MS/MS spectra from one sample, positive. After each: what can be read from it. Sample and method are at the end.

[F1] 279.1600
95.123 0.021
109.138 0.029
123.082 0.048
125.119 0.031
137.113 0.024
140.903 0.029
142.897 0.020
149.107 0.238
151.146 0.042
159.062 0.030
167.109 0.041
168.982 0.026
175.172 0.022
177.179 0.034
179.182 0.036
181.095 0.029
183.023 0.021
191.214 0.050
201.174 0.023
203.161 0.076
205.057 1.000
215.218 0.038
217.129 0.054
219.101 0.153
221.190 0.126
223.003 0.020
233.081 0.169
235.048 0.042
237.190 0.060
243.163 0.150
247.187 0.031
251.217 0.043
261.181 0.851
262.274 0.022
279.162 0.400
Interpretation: Ion formula probably C16H23O4+. This scan alone may not settle the call. Some main peaks are unassigned, so the spectrum may be mixed. RT = 35 s

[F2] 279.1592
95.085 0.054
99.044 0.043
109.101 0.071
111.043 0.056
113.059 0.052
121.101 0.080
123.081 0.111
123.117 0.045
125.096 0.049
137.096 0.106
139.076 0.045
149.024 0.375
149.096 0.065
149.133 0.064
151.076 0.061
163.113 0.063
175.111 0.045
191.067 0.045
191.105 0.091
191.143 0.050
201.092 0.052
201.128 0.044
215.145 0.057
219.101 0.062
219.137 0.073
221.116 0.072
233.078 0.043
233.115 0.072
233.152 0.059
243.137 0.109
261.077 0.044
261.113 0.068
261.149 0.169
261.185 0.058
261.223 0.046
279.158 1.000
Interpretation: Likely formula C16H22O4 ([M+H]+, ion C16H23O4+). Estimated probability 0.89. RT = 21 s.
Fragment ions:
95.085: C7H11+ (C9H12O4 lost)
99.044: C5H7O2+ (C11H16O2 lost)
109.101: C8H13+ (C8H10O4 lost)
111.043: C6H7O2+ (C10H16O2 lost)
121.101: C9H13+ (C7H10O4 lost)
123.081: C8H11O+ (C8H12O3 lost)
123.117: C9H15+ (C7H8O4 lost)
125.096: C8H13O+ (C8H10O3 lost)
137.096: C9H13O+ (C7H10O3 lost)
139.076: C8H11O2+ (C8H12O2 lost)
149.024: C8H5O3+ (C8H18O lost)
149.096: C10H13O+ (C6H10O3 lost)
149.133: C11H17+ (C5H6O4 lost)
151.076: C9H11O2+ (C7H12O2 lost)
163.113: C11H15O+ (C5H8O3 lost)
191.143: C13H19O+ (C3H4O3 lost)
201.128: C14H17O+ (C2H6O3 lost)
261.149: C16H21O3+ (H2O lost)
279.158: precursor

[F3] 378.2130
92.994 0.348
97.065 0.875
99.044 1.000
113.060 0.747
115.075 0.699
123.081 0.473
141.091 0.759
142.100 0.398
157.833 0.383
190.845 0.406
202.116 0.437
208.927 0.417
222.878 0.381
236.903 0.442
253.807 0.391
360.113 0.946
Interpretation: Ion formula probably C17H32NO8+. This scan alone may not settle the call. Estimated probability 0.71. RT = 32 s.
Fragment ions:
97.065: C6H9O+
99.044: C5H7O2+
113.060: C6H9O2+
115.075: C6H11O2+
123.081: C8H11O+
141.091: C8H13O2+

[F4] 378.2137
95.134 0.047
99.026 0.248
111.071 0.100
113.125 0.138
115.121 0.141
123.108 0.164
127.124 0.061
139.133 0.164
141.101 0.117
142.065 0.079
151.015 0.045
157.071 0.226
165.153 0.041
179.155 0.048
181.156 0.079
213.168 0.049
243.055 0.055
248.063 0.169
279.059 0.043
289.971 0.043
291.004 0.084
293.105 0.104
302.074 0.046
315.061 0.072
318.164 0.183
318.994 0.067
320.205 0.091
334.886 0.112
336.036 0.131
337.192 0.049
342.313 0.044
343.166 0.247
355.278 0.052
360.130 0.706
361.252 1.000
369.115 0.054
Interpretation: Ion formula probably C17H32NO8+. This scan alone may not settle the call. Some main peaks are unassigned, so the spectrum may be mixed. RT = 46 s

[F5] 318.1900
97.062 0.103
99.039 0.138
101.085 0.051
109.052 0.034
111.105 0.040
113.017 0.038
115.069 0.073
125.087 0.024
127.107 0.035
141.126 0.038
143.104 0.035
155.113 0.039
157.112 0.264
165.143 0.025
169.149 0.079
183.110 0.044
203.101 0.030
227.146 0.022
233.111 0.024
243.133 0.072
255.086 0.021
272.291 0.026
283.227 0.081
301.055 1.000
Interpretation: Composition C15H28NO6+; not identified further. This scan alone may not settle the call. Some main peaks are unassigned, so the spectrum may be mixed. RT = 17 s

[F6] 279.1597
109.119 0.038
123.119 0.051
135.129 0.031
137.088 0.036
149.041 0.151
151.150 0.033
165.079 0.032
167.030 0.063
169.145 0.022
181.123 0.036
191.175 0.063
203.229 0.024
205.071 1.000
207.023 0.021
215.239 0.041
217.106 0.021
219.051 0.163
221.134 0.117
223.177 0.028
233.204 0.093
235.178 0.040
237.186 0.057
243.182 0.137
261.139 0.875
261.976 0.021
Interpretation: Composition C16H23O4+; not identified further. This scan alone may not settle the call. Some main peaks are unassigned, so the spectrum may be mixed. RT = 9 s

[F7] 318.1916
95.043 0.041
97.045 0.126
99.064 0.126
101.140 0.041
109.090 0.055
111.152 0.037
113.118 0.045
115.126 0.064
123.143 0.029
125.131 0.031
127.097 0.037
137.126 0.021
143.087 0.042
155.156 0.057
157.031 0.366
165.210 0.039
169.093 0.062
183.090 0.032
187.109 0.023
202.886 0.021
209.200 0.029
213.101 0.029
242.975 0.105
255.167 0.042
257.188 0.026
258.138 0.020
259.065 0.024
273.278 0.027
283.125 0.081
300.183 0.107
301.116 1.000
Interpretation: Composition C15H28NO6+; not identified further. This scan alone may not settle the call. Some main peaks are unassigned, so the spectrum may be mixed. RT = 30 s

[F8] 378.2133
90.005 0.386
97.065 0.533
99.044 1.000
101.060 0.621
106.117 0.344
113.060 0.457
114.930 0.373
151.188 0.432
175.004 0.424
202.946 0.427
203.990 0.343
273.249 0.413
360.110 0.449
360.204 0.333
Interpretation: Ion formula probably C17H32NO8+. The call may need more than this one scan. RT = 66 s

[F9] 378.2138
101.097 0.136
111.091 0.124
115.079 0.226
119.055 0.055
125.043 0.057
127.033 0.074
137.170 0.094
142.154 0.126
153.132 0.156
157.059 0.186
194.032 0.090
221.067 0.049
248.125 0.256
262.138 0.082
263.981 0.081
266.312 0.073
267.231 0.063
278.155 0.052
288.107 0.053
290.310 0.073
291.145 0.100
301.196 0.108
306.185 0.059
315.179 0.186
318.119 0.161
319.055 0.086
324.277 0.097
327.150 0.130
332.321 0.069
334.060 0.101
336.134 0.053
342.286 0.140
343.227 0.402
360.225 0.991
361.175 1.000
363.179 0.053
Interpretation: Low-mass fragments fit 111.091 C6H11N2+, 101.097 C6H13O+. RT = 5 s

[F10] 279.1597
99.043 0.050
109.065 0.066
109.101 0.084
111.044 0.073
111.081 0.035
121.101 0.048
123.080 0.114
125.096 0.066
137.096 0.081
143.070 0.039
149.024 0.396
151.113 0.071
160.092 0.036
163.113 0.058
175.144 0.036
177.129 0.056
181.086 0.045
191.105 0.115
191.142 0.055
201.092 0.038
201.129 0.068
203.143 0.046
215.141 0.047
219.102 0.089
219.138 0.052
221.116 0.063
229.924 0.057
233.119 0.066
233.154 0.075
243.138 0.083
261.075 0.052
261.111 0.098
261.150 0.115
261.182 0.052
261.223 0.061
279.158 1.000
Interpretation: Likely formula C16H22O4 ([M+H]+, ion C16H23O4+). Estimated probability 0.96. RT = 7 s.
Fragment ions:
99.043: C5H7O2+ (C11H16O2 lost)
109.065: C7H9O+ (C9H14O3 lost)
109.101: C8H13+ (C8H10O4 lost)
111.044: C6H7O2+ (C10H16O2 lost)
111.081: C7H11O+ (C9H12O3 lost)
121.101: C9H13+ (C7H10O4 lost)
123.080: C8H11O+ (C8H12O3 lost)
125.096: C8H13O+ (C8H10O3 lost)
137.096: C9H13O+ (C7H10O3 lost)
143.070: C7H11O3+ (C9H12O lost)
149.024: C8H5O3+ (C8H18O lost)
163.113: C11H15O+ (C5H8O3 lost)
181.086: C10H13O3+ (C6H10O lost)
203.143: C14H19O+ (C2H4O3 lost)
219.102: C13H15O3+ (C3H8O lost)
219.138: C14H19O2+ (C2H4O2 lost)
233.119: C14H17O3+ (C2H6O lost)
233.154: C15H21O2+ (CH2O2 lost)
243.138: C16H19O2+ (2 H2O lost)
261.150: C16H21O3+ (H2O lost)
279.158: precursor
Structure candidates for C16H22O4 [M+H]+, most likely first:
Dibutyl phthalate, CCCCOC(=O)c1ccccc1C(=O)OCCCC 0.17
Octyl hydrogen phthalate, CCCCCCCCOC(=O)c1ccccc1C(=O)O 0.09
Diisobutyl phthalate, CC(C)COC(=O)c1ccccc1C(=O)OCC(C)C 0.05
MEHP, CCCCC(CC)COC(=O)c1ccccc1C(=O)O 0.04
something else 0.65

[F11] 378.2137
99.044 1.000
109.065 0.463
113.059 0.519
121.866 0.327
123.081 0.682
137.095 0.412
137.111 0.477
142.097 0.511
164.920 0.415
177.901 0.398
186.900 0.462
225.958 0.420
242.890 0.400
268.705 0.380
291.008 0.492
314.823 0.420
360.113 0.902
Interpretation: Ion formula probably C17H32NO8+. This scan alone may not settle the call. RT = 44 s

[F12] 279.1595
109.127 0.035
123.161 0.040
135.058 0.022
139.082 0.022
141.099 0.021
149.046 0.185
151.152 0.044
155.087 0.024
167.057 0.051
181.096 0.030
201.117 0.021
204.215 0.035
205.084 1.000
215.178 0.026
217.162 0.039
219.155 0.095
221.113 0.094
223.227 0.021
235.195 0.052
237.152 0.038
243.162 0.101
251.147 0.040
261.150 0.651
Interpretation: Ion formula probably C16H23O4+. RT = 58 s

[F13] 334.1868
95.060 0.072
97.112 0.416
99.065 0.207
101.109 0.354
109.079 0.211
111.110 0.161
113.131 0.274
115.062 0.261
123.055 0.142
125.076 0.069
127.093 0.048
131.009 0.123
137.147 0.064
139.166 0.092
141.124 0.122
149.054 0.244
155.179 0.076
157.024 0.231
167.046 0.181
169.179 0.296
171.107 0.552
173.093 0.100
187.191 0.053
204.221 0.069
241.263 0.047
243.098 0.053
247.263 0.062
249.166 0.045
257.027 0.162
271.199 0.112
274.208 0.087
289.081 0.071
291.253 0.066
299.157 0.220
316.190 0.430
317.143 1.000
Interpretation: Low-mass fragments fit 155.179 C11H23+, 95.060 C5H7N2+. RT = 54 s

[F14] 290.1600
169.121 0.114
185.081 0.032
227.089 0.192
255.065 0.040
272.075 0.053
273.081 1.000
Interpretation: Composition C13H24NO6+; not identified further. This scan alone may not settle the call. Some main peaks are unassigned, so the spectrum may be mixed. RT = 60 s

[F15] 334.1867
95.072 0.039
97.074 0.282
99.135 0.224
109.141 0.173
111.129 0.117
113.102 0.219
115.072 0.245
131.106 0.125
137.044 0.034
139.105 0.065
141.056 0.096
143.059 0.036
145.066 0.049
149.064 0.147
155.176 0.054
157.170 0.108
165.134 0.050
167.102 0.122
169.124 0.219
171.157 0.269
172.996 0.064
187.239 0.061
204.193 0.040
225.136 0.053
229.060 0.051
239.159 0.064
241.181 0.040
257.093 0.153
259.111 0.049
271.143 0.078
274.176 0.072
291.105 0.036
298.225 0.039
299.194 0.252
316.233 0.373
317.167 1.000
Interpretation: Precursor loses C8H13NO5 to 131.106. Low-mass fragments fit 157.170 C9H21N2+. RT = 29 s

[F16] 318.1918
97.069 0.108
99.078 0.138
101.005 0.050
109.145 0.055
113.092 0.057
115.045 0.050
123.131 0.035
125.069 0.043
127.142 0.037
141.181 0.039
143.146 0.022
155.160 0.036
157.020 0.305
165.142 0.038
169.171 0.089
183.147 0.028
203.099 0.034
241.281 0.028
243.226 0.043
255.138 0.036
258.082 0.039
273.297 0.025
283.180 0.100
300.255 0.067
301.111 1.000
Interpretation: Composition C15H28NO6+; not identified further. This scan alone may not settle the call. Some main peaks are unassigned, so the spectrum may be mixed. RT = 55 s

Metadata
Organism or sample type: Homo sapiens
Acquired on: LTQ Velos ETD
Clinical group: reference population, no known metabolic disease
Material: cerebrospinal fluid
Method: LC-MS/MS lipidomics, positive mode
Project: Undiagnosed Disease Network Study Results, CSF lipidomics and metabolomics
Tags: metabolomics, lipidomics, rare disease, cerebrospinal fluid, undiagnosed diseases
